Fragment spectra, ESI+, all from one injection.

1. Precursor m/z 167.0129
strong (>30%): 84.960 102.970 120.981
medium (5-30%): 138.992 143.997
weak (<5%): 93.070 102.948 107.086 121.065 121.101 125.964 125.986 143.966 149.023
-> Reads as inorganic or metal-containing ion. Eluted at 15.5 min.

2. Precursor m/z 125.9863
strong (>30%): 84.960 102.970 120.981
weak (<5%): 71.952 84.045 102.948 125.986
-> Reads as calcium adduct ion (CaC3H4NO2+). Eluted at 15.5 min.

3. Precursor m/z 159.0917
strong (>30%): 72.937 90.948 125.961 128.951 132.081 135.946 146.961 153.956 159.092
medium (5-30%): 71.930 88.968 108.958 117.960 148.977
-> Composition C10H11N2+; not identified further. Much of the strong signal is not assigned to this ion. Eluted at 15.6 min.

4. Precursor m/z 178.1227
strong (>30%): 91.054 [C7H7+] 119.049 [C8H7O+] 178.123 [C11H16NO+ (precursor)]
-> Composition C11H16NO+; not identified further. Eluted at 15.3 min.
Structure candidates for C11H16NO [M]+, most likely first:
  trimethyl(phenacyl)azanium, C[N+](C)(C)CC(=O)c1ccccc1: 0.28
  (2-formylphenyl)methyl-trimethylazanium, C[N+](C)(C)Cc1ccccc1C=O: 0.18
  [(E)-2-(4-hydroxyphenyl)ethenyl]-trimethylazanium, C[N+](C)(C)C=Cc1ccc(O)cc1: 0.13
  trimethyl-(4-methylbenzoyl)azanium, Cc1ccc(C(=O)[N+](C)(C)C)cc1: 0.05
  other: 0.36

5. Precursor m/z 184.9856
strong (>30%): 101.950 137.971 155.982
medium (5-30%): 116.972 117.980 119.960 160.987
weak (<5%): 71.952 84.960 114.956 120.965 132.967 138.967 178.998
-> Reads as inorganic or metal-containing ion. Eluted at 15.5 min.

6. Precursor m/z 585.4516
strong (>30%): 79.054 [C6H7+] 81.070 [C6H9+] 93.070 [C7H9+] 95.086 [C7H11+] 109.101 [C8H13+] 119.086 [C9H11+] 121.101 [C9H13+] 133.101 [C10H13+] 585.452 [C37H61O5+ (precursor)]
medium (5-30%): 107.086 [C8H11+] 135.117 [C10H15+] 145.101 [C11H13+] 147.117 [C11H15+] 159.117 [C12H15+]
-> Tentative composition C37H61O5+. Eluted at 15.1 min.

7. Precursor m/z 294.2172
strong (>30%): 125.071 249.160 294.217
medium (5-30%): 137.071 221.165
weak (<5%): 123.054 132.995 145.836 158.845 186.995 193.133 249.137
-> Neutral losses: C2H7N to 249.160. Candidate ion formulas, none certain: C16H28N3O2+ 0.85. If C16H28N3O2+: fragment formulas: 249.160 C14H21N2O2+, 221.165 C13H21N2O+, 193.133 C11H17N2O+, 137.071 C7H9N2O+, 125.071 C6H9N2O+. Eluted at 14.7 min.

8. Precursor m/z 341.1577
strong (>30%): 341.158 [C15H26NaO7+ (precursor)]
medium (5-30%): 183.063 [C7H12NaO4+] 209.079 [C9H14NaO4+] 253.141 [C12H22NaO4+]
weak (<5%): 100.882 119.111 123.041 [C5H8NaO2+] 181.083 [C8H14NaO3+] 184.943 197.079 [C8H14NaO4+] 297.777 302.798 302.839 310.219
-> Tentative composition C15H26NaO7+. Eluted at 14.7 min.

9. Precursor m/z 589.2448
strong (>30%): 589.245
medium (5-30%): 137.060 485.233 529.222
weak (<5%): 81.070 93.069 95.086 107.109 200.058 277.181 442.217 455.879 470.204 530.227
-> Neutral losses: C2H4O2 to 529.222. Small ions: 95.086 C7H11+, 93.069 C7H9+, 81.070 C6H9+. Eluted at 15.1 min.

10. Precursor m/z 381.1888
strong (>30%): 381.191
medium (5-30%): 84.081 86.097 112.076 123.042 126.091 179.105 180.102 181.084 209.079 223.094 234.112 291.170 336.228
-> Small ions: 126.091 C7H12NO+, 112.076 C6H10NO+, 86.097 C5H12N+, 84.081 C5H10N+. Eluted at 14.7 min.

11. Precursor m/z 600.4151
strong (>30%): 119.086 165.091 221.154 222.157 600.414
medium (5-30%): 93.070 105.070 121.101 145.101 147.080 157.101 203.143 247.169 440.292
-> Small ions: 157.101 C12H13+, 145.101 C11H13+, 121.101 C9H13+, 119.086 C9H11+, 105.070 C8H9+, 93.070 C7H9+. Eluted at 14.7 min.

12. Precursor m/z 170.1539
strong (>30%): 128.143 [C8H18N+] 170.154 [C10H20NO+ (precursor)]
medium (5-30%): 111.117 [C8H15+]
weak (<5%): 73.050 84.014 107.919 133.079
-> C10H20NO+; most likely C10H19NO as [M+H]+. No structure assigned. Eluted at 14.9 min.

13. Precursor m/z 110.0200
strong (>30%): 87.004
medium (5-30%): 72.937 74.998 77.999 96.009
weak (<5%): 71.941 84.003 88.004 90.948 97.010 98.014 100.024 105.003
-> Reads as magnesium adduct ion (MgC2H4N3O+). Eluted at 15.5 min.

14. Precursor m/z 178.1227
strong (>30%): 91.054 [C7H7+] 119.049 [C8H7O+] 178.123 [C11H16NO+ (precursor)]
-> Composition C11H16NO+; not identified further. Eluted at 15.5 min.
Structure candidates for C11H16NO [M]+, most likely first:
  trimethyl(phenacyl)azanium, C[N+](C)(C)CC(=O)c1ccccc1: 0.28
  (2-formylphenyl)methyl-trimethylazanium, C[N+](C)(C)Cc1ccccc1C=O: 0.18
  [(E)-2-(4-hydroxyphenyl)ethenyl]-trimethylazanium, C[N+](C)(C)C=Cc1ccc(O)cc1: 0.13
  trimethyl-(4-methylbenzoyl)azanium, Cc1ccc(C(=O)[N+](C)(C)C)cc1: 0.05
  other: 0.36

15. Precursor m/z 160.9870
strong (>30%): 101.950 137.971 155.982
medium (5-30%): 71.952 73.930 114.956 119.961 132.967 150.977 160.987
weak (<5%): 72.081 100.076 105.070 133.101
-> Reads as inorganic or metal-containing ion. Eluted at 15.5 min.

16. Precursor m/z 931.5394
strong (>30%): 931.542 [C51H79O15+ (precursor)]
medium (5-30%): 73.029 [C3H5O2+] 81.070 [C6H9+] 85.028 [C4H5O2+] 91.039 [C3H7O3+] 93.070 [C7H9+] 95.086 [C7H11+] 97.028 [C5H5O2+] 405.139 [C17H25O11+] 471.835 491.262 [C27H39O8+] 595.297 [C27H47O14+] 653.313 681.346 [C35H53O13+]
-> Tentative composition C51H79O15+. Eluted at 15.0 min.

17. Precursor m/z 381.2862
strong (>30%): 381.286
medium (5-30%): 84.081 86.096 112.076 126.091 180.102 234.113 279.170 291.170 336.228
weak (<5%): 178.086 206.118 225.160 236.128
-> Neutral losses: C2H7N to 336.228. Small ions: 126.091 C7H12NO+, 112.076 C6H10NO+, 86.096 C5H12N+, 84.081 C5H10N+. Candidate ion formulas, none certain: C20H37N4O3+ 0.09. Eluted at 15.5 min.

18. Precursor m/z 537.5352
strong (>30%): 282.279 [C18H36NO+]
medium (5-30%): 281.294 [C18H37N2+] 299.305 [C18H39N2O+] 537.536 [C34H69N2O2+ (precursor)]
weak (<5%): 91.030 163.982 432.678
-> [M+H]+ of C34H68N2O2; probably N-[2-(hexadecanoylamino)ethyl]hexadecanamide, CCCCCCCCCCCCCCCC(=O)NCCNC(=O)CCCCCCCCCCCCCCC or a near isomer. Class: Fatty Acyls. Eluted at 14.9 min.
Structure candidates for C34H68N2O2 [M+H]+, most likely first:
  N-[2-(hexadecanoylamino)ethyl]hexadecanamide, CCCCCCCCCCCCCCCC(=O)NCCNC(=O)CCCCCCCCCCCCCCC: 0.73
  2-hexyl-N-[2-(2-hexyldecanoylamino)ethyl]decanamide, CCCCCCCCC(CCCCCC)C(=O)NCCNC(=O)C(CCCCCC)CCCCCCCC: 0.04
  other: 0.23

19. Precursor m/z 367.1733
strong (>30%): 367.173 [C17H28NaO7+ (precursor)]
medium (5-30%): 109.101 [C8H13+] 123.042 [C5H8NaO2+] 125.021 [C4H6NaO3+] 179.067 209.079 [C9H14NaO4+] 223.095 [C10H16NaO4+] 237.110 [C11H18NaO4+] 279.157 [C14H24NaO4+] 293.135 [C14H22NaO5+] 307.149 309.130 [C14H22NaO6+] 309.166 [C15H26NaO5+]
weak (<5%): 154.846
-> Tentative composition C17H28NaO7+. This scan alone may not settle the call. Eluted at 14.7 min.

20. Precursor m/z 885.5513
strong (>30%): 547.234 [C33H31N4O4+] 607.255 [C35H35N4O6+]
medium (5-30%): 70.040 75.941 114.955 146.180 165.808 207.764 362.691 579.263 647.012 674.570 759.410 [C46H55N4O6+] 885.546 [C55H73N4O6+ (precursor)]
-> [M+H]+ of C55H72N4O6; a weak lead is Pheophytin-b, C=Cc1c(C)c2cc3nc(c4c5[nH]c(cc6nc(cc1[nH]2)C(C=O)=C6CC)c(C)c5C(=O)C4C(=O)OC)C(CCC(=O)OCC=C(C)CCCC(C)CCCC(C)CCCC(C)C)C3C or something close to it. Eluted at 15.1 min.
Structure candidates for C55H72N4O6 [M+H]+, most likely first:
  Pheophytin-b, C=Cc1c(C)c2cc3nc(c4c5[nH]c(cc6nc(cc1[nH]2)C(C=O)=C6CC)c(C)c5C(=O)C4C(=O)OC)C(CCC(=O)OCC=C(C)CCCC(C)CCCC(C)CCCC(C)C)C3C: 0.62
  other: 0.38

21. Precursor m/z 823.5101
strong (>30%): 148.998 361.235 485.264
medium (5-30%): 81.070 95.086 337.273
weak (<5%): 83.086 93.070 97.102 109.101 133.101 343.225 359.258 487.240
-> Small ions: 95.086 C7H11+, 81.070 C6H9+. Eluted at 14.8 min.

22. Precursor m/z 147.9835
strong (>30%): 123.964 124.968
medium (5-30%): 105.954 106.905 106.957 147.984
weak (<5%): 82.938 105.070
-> Reads as inorganic or metal-containing ion. Eluted at 15.3 min.

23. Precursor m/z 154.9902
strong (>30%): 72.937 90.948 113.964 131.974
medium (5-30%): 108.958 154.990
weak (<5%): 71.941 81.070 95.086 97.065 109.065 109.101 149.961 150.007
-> Reads as inorganic or metal-containing ion. Eluted at 15.5 min.

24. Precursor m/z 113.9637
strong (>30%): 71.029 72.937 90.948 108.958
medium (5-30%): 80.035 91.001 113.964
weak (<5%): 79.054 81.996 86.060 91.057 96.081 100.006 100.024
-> Reads as iron adduct ion (FeC2H4NO+). Eluted at 15.5 min.

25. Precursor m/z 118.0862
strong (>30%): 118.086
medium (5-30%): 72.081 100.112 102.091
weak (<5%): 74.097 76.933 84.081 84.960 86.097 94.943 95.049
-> Composition C5H12NO2+; not identified further. Eluted at 15.5 min.

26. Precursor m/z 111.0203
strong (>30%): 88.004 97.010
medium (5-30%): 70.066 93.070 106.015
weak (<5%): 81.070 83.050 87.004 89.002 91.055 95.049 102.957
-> No annotation. Eluted at 14.6 min.

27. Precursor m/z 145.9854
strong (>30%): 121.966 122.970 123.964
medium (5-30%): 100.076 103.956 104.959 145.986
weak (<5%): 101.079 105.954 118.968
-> Reads as inorganic or metal-containing ion. Eluted at 15.3 min.

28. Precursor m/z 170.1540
strong (>30%): 128.143 [C8H18N+] 170.154 [C10H20NO+ (precursor)]
medium (5-30%): 111.117 [C8H15+]
weak (<5%): 87.036 167.192
-> C10H20NO+; most likely C10H19NO as [M+H]+. No structure assigned. Eluted at 15.4 min.

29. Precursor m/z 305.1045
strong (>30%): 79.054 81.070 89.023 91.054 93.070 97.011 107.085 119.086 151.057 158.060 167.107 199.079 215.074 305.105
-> Candidate ion formulas, none certain: C13H21O6S+ 0.79. The first would be C13H20O6S as [M+H]+. If C13H21O6S+: fragment formulas: 215.074 C10H15O3S+, 199.079 C10H15O2S+, 167.107 C10H15O2+, 151.057 C9H11S+, 119.086 C9H11+, 107.085 C8H11+, 97.011 C5H5S+, 93.070 C7H9+, 91.054 C7H7+, 89.023 C3H5O3+, 81.070 C6H9+, 79.054 C6H7+. Eluted at 15.6 min.

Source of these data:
Source: Solanum lycopersicum
Acquired on: Q Exactive
Time: 48h
Material: Seedling
Extract: methanol-water (1:1)
Method: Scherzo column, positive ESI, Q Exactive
Project: Tomato Endophyte Positive Mode
MassIVE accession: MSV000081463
